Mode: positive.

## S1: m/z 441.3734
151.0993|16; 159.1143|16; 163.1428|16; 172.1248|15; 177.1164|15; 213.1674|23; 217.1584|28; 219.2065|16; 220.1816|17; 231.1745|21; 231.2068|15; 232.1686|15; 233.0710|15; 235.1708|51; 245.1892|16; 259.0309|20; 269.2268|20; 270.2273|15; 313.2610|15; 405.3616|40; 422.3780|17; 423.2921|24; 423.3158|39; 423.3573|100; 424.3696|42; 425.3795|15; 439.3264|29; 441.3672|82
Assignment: By mass alone: 163.1428 C7H19N2O2+. No confident formula. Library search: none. Retention time: 455 s.

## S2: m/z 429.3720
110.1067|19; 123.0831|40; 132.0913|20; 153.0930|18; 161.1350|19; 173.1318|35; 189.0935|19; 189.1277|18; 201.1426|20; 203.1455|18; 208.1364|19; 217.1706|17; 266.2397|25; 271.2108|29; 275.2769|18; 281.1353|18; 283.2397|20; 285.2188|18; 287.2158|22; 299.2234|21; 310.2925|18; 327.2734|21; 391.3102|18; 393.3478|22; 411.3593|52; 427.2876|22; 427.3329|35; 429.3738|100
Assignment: Tentative composition C29H49O2+. Some main peaks are unassigned, so the spectrum may be mixed. Retention time: 455 s.

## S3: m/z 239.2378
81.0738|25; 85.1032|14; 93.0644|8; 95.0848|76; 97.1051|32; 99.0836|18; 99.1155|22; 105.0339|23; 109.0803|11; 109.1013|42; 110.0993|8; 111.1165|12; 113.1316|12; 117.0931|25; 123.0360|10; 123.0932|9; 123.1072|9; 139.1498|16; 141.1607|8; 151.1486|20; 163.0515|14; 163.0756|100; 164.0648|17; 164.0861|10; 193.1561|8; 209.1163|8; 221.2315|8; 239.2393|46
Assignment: Composition C16H31O+; not identified further. A better scan would help confirm this. Retention time: 456 s.

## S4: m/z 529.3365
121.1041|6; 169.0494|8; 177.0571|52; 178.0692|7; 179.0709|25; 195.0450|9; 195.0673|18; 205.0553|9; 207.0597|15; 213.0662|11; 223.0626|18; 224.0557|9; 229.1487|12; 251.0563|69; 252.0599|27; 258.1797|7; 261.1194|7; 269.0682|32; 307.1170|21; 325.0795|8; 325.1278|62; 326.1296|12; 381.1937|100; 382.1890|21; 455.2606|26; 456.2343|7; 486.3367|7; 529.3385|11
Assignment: Tentative composition C28H49O9+. Some main peaks are unassigned, so the spectrum may be mixed. Retention time: 458 s.

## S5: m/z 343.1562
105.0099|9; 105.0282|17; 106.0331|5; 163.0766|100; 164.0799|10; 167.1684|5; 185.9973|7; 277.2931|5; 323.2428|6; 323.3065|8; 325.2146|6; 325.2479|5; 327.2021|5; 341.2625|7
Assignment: Tentatively Di(propylene glycol) dibenzoate, CC(COCC(C)OC(=O)c1ccccc1)OC(=O)c1ccccc1 (C20H22O5, [M+H]+). A better scan would help confirm this. Retention time: 458 s.
Candidates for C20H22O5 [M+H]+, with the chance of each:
  Di(propylene glycol) dibenzoate, CC(COCC(C)OC(=O)c1ccccc1)OC(=O)c1ccccc1: 0.58
  3-(3-benzoyloxypropoxy)propyl benzoate, O=C(OCCCOCCCOC(=O)c1ccccc1)c1ccccc1: 0.07
  2-(2-benzoyloxypropoxy)propyl benzoate, CC(COC(=O)c1ccccc1)OCC(C)OC(=O)c1ccccc1: 0.06
  none of these: 0.29
Fragment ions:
  m/z 163.0766 C10H11O2+ (C10H12O3 lost)

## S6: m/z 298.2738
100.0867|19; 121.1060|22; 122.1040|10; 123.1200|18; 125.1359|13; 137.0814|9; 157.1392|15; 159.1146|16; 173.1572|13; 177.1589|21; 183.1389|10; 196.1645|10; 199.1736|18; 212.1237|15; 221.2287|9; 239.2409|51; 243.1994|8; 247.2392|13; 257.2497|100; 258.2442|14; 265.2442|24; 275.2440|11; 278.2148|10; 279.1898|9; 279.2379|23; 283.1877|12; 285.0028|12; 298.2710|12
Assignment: Tentative composition C18H36NO2+. Some main peaks are unassigned, so the spectrum may be mixed. Retention time: 459 s.

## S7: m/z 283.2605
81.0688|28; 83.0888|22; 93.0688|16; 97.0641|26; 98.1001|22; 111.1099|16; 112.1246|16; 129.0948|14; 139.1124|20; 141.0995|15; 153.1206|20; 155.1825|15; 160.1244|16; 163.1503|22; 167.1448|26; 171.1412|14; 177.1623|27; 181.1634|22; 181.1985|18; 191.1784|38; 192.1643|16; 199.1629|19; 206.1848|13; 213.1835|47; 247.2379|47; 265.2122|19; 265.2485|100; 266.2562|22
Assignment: Tentative composition C18H35O2+. Some main peaks are unassigned, so the spectrum may be mixed. Retention time: 460 s.

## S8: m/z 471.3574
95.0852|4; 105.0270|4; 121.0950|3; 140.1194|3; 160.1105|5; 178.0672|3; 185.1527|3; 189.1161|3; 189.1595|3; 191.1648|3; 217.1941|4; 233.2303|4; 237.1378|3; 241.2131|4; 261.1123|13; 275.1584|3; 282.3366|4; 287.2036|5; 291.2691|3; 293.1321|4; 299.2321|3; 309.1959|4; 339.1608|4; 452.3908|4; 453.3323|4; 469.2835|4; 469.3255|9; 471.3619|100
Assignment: Tentative composition C29H47N2O3+. Another ion of the same compound would help confirm this. Retention time: 460 s.

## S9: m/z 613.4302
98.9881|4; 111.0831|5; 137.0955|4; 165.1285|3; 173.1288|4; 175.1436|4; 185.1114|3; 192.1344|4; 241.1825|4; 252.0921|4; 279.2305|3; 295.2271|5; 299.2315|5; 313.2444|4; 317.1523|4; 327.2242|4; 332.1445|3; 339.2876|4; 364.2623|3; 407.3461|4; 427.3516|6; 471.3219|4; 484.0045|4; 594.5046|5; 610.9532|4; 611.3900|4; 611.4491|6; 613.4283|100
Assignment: Tentative composition C32H62NaO9+. Another ion of the same compound would help confirm this. Retention time: 462 s.

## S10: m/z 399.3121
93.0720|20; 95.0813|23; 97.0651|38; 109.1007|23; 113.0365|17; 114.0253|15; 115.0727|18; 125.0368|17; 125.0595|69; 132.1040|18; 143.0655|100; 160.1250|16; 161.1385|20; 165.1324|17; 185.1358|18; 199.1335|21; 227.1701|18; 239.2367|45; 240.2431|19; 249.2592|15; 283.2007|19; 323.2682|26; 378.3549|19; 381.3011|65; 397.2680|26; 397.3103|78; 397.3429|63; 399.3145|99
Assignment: Tentative composition C23H43O5+. A better scan would help confirm this. Some main peaks are unassigned, so the spectrum may be mixed. Retention time: 462 s.

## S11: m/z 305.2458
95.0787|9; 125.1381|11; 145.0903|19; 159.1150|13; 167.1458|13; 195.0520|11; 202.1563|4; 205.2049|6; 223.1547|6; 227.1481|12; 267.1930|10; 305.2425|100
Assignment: Composition C18H34NaO2+; not identified further. Another ion of the same compound would help confirm this. Retention time: 463 s.

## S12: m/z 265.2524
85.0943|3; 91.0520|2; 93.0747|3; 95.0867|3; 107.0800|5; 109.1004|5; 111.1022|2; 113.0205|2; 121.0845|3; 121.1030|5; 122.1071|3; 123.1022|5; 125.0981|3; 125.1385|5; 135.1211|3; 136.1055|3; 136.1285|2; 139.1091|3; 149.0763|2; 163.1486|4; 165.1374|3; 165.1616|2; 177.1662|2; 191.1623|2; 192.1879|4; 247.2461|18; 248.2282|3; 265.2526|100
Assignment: Composition C18H33O+; not identified further. Retention time: 464 s.

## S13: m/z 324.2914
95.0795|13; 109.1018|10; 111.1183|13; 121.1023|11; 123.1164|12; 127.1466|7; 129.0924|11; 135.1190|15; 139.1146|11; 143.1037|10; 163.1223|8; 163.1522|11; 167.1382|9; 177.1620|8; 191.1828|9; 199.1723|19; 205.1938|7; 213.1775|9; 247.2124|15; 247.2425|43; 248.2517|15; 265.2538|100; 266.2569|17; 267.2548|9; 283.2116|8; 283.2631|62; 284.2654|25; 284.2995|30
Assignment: Tentative composition C20H38NO2+. A better scan would help confirm this. Retention time: 465 s.
Fragment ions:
  m/z 109.1018 C8H13+
  m/z 111.1183 C8H15+
  m/z 121.1023 C9H13+
  m/z 123.1164 C9H15+
  m/z 127.1466 C9H19+ (C11H19NO2 lost)
  m/z 129.0924 C7H13O2+ (C13H25N lost)
  m/z 177.1620 C13H21+ (C7H17NO2 lost)
  m/z 205.1938 C15H25+ (C5H13NO2 lost)
  m/z 247.2425 C18H31+ (C2H7NO2 lost)
  m/z 265.2538 C18H33O+ (C2H5NO lost)
  m/z 283.2631 C18H35O2+ (C2H3N lost)

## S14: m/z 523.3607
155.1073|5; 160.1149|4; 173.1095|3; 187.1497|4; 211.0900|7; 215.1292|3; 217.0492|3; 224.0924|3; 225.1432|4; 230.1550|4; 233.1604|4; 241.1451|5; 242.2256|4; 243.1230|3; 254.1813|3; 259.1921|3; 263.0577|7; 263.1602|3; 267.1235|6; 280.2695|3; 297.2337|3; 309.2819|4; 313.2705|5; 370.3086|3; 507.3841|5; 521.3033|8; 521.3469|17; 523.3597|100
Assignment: Tentative composition C28H52NaO7+. Another ion of the same compound would help confirm this. Retention time: 465 s.

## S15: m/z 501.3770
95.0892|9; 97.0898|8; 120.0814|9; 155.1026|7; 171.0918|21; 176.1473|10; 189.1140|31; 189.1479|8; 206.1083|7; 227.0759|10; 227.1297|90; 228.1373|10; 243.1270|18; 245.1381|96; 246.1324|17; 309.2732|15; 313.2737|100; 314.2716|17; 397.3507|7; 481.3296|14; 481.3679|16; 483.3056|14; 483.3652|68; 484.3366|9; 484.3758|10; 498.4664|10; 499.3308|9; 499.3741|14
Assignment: Tentative composition C28H53O7+. Retention time: 465 s.
Fragment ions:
  m/z 189.1140 C9H17O4+
  m/z 189.1479 C10H21O3+
  m/z 227.1297 C12H19O4+
  m/z 245.1381 C12H21O5+
  m/z 313.2737 C19H37O3+ (C9H16O4 lost)
  m/z 483.3652 C28H51O6+ (H2O lost)

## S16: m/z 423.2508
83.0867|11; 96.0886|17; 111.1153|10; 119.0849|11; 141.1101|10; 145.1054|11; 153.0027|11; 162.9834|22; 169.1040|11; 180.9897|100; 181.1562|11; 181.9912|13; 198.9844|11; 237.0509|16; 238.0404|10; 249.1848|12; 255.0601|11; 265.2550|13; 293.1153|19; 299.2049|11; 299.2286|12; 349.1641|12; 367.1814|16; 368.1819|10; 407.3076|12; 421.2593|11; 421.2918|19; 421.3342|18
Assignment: By mass alone: 111.1153 C8H15+, 83.0867 C6H11+. No confident formula. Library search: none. Retention time: 465 s.

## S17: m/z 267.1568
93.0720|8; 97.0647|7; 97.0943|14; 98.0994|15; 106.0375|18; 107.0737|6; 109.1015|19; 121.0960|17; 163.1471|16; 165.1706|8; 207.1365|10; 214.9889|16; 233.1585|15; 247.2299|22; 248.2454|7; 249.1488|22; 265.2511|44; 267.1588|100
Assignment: Tentative composition C15H23O4+. The call may need more than this one scan. Retention time: 467 s.

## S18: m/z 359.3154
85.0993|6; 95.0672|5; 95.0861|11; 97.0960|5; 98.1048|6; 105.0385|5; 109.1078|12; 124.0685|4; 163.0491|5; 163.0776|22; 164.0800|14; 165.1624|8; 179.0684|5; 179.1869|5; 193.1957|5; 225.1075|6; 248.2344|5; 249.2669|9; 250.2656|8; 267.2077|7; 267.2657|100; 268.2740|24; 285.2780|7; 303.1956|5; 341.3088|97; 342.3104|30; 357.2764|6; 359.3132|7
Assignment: Tentatively the lipid MG 18:0 (C21H42O4, [M+H]+). Retention time: 467 s.
Fragment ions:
  m/z 95.0861 C7H11+
  m/z 165.1624 C12H21+ (C9H22O4 lost)
  m/z 193.1957 C14H25+ (C7H18O4 lost)
  m/z 267.2657 C18H35O+ (C3H8O3 lost)
  m/z 285.2780 C18H37O2+ (C3H6O2 lost)
  m/z 341.3088 C21H41O3+ (H2O lost)
  m/z 359.3132 precursor

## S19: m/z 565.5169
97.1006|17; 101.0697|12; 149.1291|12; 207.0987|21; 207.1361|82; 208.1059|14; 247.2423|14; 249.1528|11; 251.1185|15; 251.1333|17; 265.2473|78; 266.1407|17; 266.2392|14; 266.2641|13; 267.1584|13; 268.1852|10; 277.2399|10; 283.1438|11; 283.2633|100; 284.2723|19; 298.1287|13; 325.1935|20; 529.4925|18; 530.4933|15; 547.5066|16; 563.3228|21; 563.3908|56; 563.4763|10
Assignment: Tentative composition C36H69O4+. Some main peaks are unassigned, so the spectrum may be mixed. Retention time: 467 s.

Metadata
Source: Homo sapiens
MS platform: maXis
This injection: treatment: decomposition of donor body outdoors; material: skin swab; clinical group: deceased; method: reverse phase C18, positive ESI, maXis II; extract: 80% methanol
Data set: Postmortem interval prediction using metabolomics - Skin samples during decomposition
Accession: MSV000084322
